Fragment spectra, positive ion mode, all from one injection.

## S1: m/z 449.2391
strong (>30%): 120.0796 203.1026 [C8H15N2O4+]
medium (5-30%): 130.0654 [C9H8N+] 142.1035 173.1243 174.0560 174.9175 177.1059 181.0158 183.1145 186.0840 201.0756 [C9H13O5+] 201.1231 [C9H17N2O3+] 201.1524 205.1111 213.0867 [C9H13N2O4+] 217.1159 218.0573 219.1484 [C13H19N2O+] 219.1971 225.1004 228.1263 243.1286 257.1118 258.9734 263.0796 269.0407 285.0870 336.1942 342.9853 357.1806 [C20H25N2O4+ loss of C2H8N2O2] 364.1658 [C21H22N3O3+ loss of CH11NO3] 395.9854 396.1330 426.2350 447.2937
Annotation: C22H33N4O6+; most likely C22H32N4O6 as [M+H]+. No structure assigned. Estimated probability 0.75. It comes off at 149 s.

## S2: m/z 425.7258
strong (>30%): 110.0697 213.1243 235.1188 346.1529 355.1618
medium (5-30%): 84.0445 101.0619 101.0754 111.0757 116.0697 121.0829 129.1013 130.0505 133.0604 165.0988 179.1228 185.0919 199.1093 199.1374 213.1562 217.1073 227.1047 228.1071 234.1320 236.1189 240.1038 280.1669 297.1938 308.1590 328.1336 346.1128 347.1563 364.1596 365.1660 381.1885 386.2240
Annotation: Small ions: 130.0505 C5H8NO3+, 84.0445 C4H6NO+. It comes off at 150 s.

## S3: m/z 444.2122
strong (>30%): 136.0753 [C8H10NO+]
medium (5-30%): 91.0540 [C7H7+] 116.0733 119.0475 129.1024 [C6H13N2O+] 137.0810 141.1005 156.0766 [C6H10N3O2+] 162.0292 [C7H4N3O2+] 165.0573 169.0977 [C8H13N2O2+] 169.1405 173.1280 [C8H17N2O2+] 183.1508 187.1448 [C9H19N2O2+] 191.1143 196.1460 199.1796 [C11H23N2O+] 201.1225 [C9H17N2O3+] 211.1194 212.0676 [C8H10N3O4+] 214.1610 222.0795 226.1179 [C10H16N3O3+] 229.1635 233.1478 235.1424 236.1569 271.1154 297.1825 330.1535 346.1494 372.2303 400.6966
weak (<5%): 366.1808 [C21H24N3O3+ loss of C2H6O3] 373.2204
Annotation: Tentative composition C23H30N3O6+. Estimated probability 0.66. It comes off at 154 s.
Possible structures for C23H29N3O6 [M+H]+ (probability): 34% Tyr-Val-Tyr, CC(C)C(NC(=O)C(N)Cc1ccc(O)cc1)C(=O)NC(Cc1ccc(O)cc1)C(=O)O | 5% Tyr-Tyr-Val, CC(C)C(NC(=O)C(Cc1ccc(O)cc1)NC(=O)C(N)Cc1ccc(O)cc1)C(=O)O | 61% other

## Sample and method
Source: Mus musculus
Instrument: impact
Health: healthy
Material: caecum tissue
Method: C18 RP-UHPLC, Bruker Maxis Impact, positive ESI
Extract: methanol-water (1:1)
Study: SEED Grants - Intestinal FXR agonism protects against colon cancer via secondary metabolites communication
Tags: SEED Grants, Mouse, GNPS, Metabolomics
